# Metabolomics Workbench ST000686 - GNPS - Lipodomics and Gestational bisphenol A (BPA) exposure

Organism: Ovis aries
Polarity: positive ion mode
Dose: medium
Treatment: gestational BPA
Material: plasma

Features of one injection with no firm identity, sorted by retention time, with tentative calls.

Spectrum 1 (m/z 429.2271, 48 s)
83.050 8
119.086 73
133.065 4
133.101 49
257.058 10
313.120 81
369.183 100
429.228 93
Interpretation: C25H33O6+; most likely C25H32O6 as [M+H]+. No structure assigned.
Ranked candidates for C25H32O6 [M+H]+: Cc1ccc(C2OC3COC(c4ccc(C(C)C)cc4)OC3C(C(O)CO)O2)cc1C 0.12; Cc1ccc(C2OCC3OC(c4ccc(C(C)C)cc4)OC(C(O)CO)C3O2)cc1C 0.06; none of these 0.82
Annotated peaks: 429.228 C25H33O6+ (precursor); 313.120 C22H17O2+; 133.101 C10H13+; 133.065 C9H9O+; 119.086 C9H11+; 83.050 C5H7O+

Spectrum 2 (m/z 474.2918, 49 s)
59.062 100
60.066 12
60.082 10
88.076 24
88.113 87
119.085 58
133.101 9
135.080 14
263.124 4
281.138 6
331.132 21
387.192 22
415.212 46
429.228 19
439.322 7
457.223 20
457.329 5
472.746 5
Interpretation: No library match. No confident formula. By mass alone: 88.113 C5H14N+, 88.076 C4H10NO+, 60.082 C3H10N+.

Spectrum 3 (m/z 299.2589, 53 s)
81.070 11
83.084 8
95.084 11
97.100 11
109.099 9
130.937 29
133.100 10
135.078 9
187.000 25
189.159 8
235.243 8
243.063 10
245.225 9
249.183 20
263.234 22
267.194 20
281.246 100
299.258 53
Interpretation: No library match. Candidate ion formulas, none certain: C18H35O3+ (score 0.90, explains 45%). If C18H35O3+: fragment formulas: 281.246 C18H33O2+, 245.225 C18H29+, 235.243 C17H31+, 133.100 C10H13+, 95.084 C7H11+, 83.084 C6H11+, 81.070 C6H9+. Neutral losses: H2O to 281.246.

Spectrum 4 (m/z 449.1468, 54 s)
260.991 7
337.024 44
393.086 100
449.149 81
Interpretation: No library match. Candidate ion formulas, none certain: C17H32NaO8P2+ (score 0.11, explains 81%).

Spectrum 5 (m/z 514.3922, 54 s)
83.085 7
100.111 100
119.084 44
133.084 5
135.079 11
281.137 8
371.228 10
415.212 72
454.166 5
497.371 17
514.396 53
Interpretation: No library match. No confident formula. By mass alone: 100.111 C6H14N+, 83.085 C6H11+.

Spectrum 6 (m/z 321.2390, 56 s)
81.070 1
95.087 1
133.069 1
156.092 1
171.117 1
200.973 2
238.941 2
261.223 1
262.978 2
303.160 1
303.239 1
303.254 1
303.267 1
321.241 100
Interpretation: The ion is C18H34NaO3+. This ion alone may not settle the call.

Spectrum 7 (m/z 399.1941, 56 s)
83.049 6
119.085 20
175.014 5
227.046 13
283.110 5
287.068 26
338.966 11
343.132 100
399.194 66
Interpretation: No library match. Candidate ion formulas, none certain: C20H32O6P+ (score 0.25, explains 78%); C22H27N2O5+ (score 0.15, explains 78%). Neutral losses: C4H8 to 343.132. By mass alone: 119.085 C9H11+.

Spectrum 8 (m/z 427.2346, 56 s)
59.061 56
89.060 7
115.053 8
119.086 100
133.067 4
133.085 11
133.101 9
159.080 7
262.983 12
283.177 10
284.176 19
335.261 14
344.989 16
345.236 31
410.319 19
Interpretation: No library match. No confident formula. By mass alone: 119.086 C9H11+, 89.060 C4H9O2+, 59.061 C2H7N2+.
